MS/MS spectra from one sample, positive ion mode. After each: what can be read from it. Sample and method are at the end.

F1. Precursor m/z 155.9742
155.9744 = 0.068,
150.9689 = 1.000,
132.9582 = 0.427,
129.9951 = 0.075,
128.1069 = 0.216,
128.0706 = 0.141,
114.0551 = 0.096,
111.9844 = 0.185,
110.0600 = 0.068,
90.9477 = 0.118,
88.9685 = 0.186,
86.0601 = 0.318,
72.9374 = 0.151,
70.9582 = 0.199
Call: Mass differences fit CO2 to 111.9844. No formula scored well. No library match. tR 1.1 min.

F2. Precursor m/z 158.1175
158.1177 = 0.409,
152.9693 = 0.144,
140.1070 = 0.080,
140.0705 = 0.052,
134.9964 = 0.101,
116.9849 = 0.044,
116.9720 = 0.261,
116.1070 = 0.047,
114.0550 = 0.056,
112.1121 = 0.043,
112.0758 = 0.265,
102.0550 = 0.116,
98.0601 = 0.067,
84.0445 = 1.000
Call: C8H16NO2+; most likely C8H15NO2 as [M+H]+. No structure assigned. Estimated probability 0.80. tR 0.7 min.
Annotated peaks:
- 84.0445: C4H6NO+ (loss of C4H10O)
- 98.0601: C5H8NO+ (loss of C3H8O)
- 102.0550: C4H8NO2+ (loss of C4H8)
- 112.0758: C6H10NO+ (loss of C2H6O)
- 112.1121: C7H14N+ (loss of CH2O2)
- 114.0550: C5H8NO2+ (loss of C3H8)
- 116.1070: C6H14NO+ (loss of C2H2O)
- 140.1070: C8H14NO+ (loss of H2O)
- 158.1177: precursor
Possible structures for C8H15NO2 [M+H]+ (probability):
- 4,4-Diethoxybutanenitrile, CCOC(CCC#N)OCC 0.19
- not listed 0.81

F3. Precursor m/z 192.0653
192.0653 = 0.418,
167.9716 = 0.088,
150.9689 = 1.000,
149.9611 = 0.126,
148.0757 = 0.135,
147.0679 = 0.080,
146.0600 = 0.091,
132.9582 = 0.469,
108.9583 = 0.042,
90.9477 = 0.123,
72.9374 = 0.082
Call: Ion formula C10H10NO3+; adduct and structure open. A better scan would help confirm this. Some main peaks are unassigned, so the spectrum may be mixed. tR 0.6 min.

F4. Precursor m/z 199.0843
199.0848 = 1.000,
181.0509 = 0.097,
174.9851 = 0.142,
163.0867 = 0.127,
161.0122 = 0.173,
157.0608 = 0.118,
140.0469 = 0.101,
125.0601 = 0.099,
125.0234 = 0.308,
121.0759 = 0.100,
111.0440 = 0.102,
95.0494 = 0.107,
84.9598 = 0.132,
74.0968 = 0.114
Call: Fragments with one fitting formula: 157.0608 C6H9N2O3+, 125.0601 C7H9O2+, 125.0234 C6H5O3+, 121.0759 C7H9N2+, 95.0494 C6H7O+, 74.0968 C4H12N+. No formula scored well. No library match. tR 1.0 min.

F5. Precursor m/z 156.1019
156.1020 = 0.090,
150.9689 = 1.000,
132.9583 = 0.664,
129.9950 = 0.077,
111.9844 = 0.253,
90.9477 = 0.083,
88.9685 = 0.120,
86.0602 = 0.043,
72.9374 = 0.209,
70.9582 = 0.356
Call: Ion formula C8H14NO2+; adduct and structure open. Some main peaks are unassigned, so the spectrum may be mixed. tR 0.6 min.

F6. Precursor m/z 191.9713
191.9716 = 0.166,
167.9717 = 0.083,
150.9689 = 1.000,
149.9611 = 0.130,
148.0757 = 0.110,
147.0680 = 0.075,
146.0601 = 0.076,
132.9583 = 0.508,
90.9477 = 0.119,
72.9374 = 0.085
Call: Reads as inorganic or metal-containing ion. Estimated probability 0.80. tR 0.5 min.

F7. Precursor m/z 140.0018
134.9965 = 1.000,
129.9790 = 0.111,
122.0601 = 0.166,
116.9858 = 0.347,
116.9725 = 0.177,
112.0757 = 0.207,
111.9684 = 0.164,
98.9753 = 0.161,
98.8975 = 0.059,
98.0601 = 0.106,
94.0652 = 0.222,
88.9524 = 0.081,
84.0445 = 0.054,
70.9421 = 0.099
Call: Ion formula probably C2H6NO4S+. The call may need more than this one scan. Some main peaks are unassigned, so the spectrum may be mixed. tR 0.6 min.

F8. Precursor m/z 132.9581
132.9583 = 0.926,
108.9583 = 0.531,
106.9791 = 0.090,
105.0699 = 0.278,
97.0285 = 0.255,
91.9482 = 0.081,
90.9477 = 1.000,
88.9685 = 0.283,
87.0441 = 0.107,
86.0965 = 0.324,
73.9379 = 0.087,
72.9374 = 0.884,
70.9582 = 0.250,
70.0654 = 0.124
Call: Reads as inorganic or metal-containing ion. Estimated probability 0.80. tR 0.6 min.

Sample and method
Mass spectrometer: Q Exactive
Run type: blank
Method: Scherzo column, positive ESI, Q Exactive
Study: Tomato Endophyte Positive Mode
Keywords: Tomato, Endophyte
